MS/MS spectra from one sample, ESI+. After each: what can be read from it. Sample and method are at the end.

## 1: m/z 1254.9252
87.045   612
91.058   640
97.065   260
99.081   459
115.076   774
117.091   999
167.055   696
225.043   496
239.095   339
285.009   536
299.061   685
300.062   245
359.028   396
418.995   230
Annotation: Likely siloxane background ion. Elutes at 69.9 min.

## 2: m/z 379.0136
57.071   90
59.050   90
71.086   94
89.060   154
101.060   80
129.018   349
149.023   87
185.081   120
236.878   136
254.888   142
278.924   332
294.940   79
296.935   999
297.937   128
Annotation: Fragments with one fitting formula: 101.060 C5H9O2+, 89.060 C4H9O2+, 71.086 C5H11+, 59.050 C3H7O+, 57.071 C4H9+. Elutes at 69.9 min.

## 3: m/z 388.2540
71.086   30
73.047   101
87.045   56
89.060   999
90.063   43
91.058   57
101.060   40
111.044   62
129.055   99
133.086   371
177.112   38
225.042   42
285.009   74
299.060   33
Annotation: Fragments with one fitting formula: 111.044 C6H7O2+, 89.060 C4H9O2+, 87.045 C4H7O2+. Elutes at 69.9 min.

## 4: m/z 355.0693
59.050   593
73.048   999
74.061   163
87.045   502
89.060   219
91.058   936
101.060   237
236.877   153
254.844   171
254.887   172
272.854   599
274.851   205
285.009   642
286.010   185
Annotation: Fragments with one fitting formula: 101.060 C5H9O2+, 89.060 C4H9O2+, 87.045 C4H7O2+, 74.061 C3H8NO+, 59.050 C3H7O+. Elutes at 69.9 min.

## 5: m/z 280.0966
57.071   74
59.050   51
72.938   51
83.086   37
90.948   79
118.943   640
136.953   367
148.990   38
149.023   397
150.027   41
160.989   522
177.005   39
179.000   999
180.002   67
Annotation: Fragments with one fitting formula: 59.050 C3H7O+, 57.071 C4H9+. Elutes at 69.9 min.

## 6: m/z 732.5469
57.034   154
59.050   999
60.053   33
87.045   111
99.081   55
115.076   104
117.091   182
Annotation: Fragments with one fitting formula: 117.091 C6H13O2+, 115.076 C6H11O2+, 99.081 C6H11O+, 87.045 C4H7O2+, 59.050 C3H7O+, 57.034 C3H5O+. Elutes at 69.9 min.

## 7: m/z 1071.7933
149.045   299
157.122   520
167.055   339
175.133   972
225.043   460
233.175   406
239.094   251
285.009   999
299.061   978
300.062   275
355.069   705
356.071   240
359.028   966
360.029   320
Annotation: Likely siloxane background ion. Elutes at 69.9 min.

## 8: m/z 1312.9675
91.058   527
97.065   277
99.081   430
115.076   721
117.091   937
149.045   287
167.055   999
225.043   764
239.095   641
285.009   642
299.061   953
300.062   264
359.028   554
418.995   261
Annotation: Likely siloxane background ion. Elutes at 69.9 min.

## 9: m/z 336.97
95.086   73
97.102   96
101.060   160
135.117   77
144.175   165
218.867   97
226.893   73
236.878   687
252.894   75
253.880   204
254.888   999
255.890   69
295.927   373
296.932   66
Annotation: Fragments with one fitting formula: 135.117 C10H15+, 101.060 C5H9O2+, 97.102 C7H13+, 95.086 C7H11+. Elutes at 69.9 min.

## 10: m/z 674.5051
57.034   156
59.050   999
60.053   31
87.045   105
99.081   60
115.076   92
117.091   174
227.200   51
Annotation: Fragments with one fitting formula: 117.091 C6H13O2+, 115.076 C6H11O2+, 99.081 C6H11O+, 87.045 C4H7O2+, 59.050 C3H7O+, 57.034 C3H5O+. Elutes at 70.0 min.

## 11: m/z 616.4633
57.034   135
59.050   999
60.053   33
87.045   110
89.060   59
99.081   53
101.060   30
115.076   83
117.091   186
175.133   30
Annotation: Fragments with one fitting formula: 117.091 C6H13O2+, 115.076 C6H11O2+, 99.081 C6H11O+, 89.060 C4H9O2+, 87.045 C4H7O2+, 59.050 C3H7O+, 57.034 C3H5O+. Elutes at 70.0 min.

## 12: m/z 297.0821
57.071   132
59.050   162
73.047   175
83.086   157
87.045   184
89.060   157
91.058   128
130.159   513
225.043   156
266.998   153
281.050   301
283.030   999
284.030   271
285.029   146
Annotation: Fragments with one fitting formula: 89.060 C4H9O2+, 87.045 C4H7O2+, 83.086 C6H11+, 59.050 C3H7O+, 57.071 C4H9+. Elutes at 70.0 min.

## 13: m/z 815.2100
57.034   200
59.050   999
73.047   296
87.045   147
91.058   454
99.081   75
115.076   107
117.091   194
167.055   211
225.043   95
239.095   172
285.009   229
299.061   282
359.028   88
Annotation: Likely siloxane background ion. Elutes at 70.0 min.

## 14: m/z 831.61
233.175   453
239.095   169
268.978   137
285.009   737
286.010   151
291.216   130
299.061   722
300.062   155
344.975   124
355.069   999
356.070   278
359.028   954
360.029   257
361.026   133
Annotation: Likely siloxane background ion. Elutes at 70.0 min.

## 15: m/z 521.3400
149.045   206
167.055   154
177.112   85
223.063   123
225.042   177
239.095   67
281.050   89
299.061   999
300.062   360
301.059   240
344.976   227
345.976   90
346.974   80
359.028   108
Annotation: Likely siloxane background ion. Elutes at 70.0 min.

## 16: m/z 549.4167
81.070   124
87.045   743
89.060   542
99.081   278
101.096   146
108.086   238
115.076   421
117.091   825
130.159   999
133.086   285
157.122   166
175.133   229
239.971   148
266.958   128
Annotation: Fragments with one fitting formula: 130.159 C8H20N+, 117.091 C6H13O2+, 115.076 C6H11O2+, 101.096 C6H13O+, 99.081 C6H11O+, 89.060 C4H9O2+, 87.045 C4H7O2+, 81.070 C6H9+. Elutes at 70.0 min.

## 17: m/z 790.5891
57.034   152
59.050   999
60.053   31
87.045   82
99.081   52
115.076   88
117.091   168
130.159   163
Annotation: Fragments with one fitting formula: 130.159 C8H20N+, 117.091 C6H13O2+, 115.076 C6H11O2+, 99.081 C6H11O+, 87.045 C4H7O2+, 59.050 C3H7O+, 57.034 C3H5O+. Elutes at 70.0 min.

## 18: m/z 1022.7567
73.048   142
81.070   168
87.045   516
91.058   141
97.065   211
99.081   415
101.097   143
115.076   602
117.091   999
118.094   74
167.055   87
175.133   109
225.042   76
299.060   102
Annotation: Fragments with one fitting formula: 117.091 C6H13O2+, 115.076 C6H11O2+, 101.097 C6H13O+, 99.081 C6H11O+, 97.065 C6H9O+, 87.045 C4H7O2+, 81.070 C6H9+. Elutes at 70.0 min.

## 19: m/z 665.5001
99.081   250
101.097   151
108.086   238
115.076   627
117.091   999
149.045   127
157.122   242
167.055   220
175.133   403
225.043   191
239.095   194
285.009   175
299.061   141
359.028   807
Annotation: Fragments with one fitting formula: 117.091 C6H13O2+, 115.076 C6H11O2+, 101.097 C6H13O+, 99.081 C6H11O+. Elutes at 70.0 min.

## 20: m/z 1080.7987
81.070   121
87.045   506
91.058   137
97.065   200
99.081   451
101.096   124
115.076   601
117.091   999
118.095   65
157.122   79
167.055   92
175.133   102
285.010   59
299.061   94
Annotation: Fragments with one fitting formula: 117.091 C6H13O2+, 115.076 C6H11O2+, 101.096 C6H13O+, 99.081 C6H11O+, 97.065 C6H9O+, 87.045 C4H7O2+, 81.070 C6H9+. Elutes at 70.0 min.

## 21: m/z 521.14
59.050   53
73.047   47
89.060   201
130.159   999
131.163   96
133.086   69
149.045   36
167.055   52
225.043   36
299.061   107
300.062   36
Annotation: Fragments with one fitting formula: 130.159 C8H20N+, 89.060 C4H9O2+, 59.050 C3H7O+. Elutes at 70.0 min.

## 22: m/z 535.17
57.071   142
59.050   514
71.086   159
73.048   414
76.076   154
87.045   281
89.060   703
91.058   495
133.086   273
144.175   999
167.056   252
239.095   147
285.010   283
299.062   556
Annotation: Fragments with one fitting formula: 144.175 C9H22N+, 133.086 C6H13O3+, 89.060 C4H9O2+, 87.045 C4H7O2+, 76.076 C3H10NO+, 71.086 C5H11+, 59.050 C3H7O+. Elutes at 70.1 min.

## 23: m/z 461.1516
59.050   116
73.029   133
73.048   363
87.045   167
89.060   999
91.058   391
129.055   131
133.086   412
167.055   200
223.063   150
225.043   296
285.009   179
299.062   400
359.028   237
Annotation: Fragments with one fitting formula: 129.055 C6H9O3+, 89.060 C4H9O2+, 87.045 C4H7O2+, 73.029 C3H5O2+, 59.050 C3H7O+. Elutes at 70.1 min.

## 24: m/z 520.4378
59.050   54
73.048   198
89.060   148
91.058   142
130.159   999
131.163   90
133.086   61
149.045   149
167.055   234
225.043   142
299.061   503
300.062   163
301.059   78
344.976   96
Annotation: Likely siloxane background ion. This scan alone may not settle the call. Elutes at 70.1 min.

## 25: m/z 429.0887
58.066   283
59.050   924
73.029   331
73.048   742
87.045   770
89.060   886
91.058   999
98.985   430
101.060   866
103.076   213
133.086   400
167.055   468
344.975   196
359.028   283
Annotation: Likely metal adduct ion. Elutes at 70.1 min.

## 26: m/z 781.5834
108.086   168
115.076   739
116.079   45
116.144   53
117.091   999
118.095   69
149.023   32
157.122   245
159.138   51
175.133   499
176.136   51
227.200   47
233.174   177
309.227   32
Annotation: Fragments with one fitting formula: 117.091 C6H13O2+, 116.144 C7H18N+, 115.076 C6H11O2+. Elutes at 70.1 min.

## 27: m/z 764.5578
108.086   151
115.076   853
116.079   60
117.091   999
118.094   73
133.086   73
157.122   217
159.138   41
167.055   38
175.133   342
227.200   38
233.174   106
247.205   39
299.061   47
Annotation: Fragments with one fitting formula: 117.091 C6H13O2+, 115.076 C6H11O2+. Elutes at 70.1 min.

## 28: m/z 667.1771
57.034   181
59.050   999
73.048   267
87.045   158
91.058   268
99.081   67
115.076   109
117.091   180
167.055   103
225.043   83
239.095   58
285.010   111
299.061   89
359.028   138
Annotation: Fragments with one fitting formula: 117.091 C6H13O2+, 115.076 C6H11O2+, 99.081 C6H11O+, 87.045 C4H7O2+, 59.050 C3H7O+, 57.034 C3H5O+. Elutes at 70.1 min.

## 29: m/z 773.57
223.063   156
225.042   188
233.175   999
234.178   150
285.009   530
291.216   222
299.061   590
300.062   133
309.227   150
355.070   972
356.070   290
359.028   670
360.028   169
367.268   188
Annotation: Likely siloxane background ion. Elutes at 70.1 min.

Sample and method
Organism: Theonella swinhoei
MS platform: Q Exactive
Preparation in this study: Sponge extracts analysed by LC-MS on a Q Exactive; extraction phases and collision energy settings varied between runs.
Title: Theonella swinhoei (white chemotype)
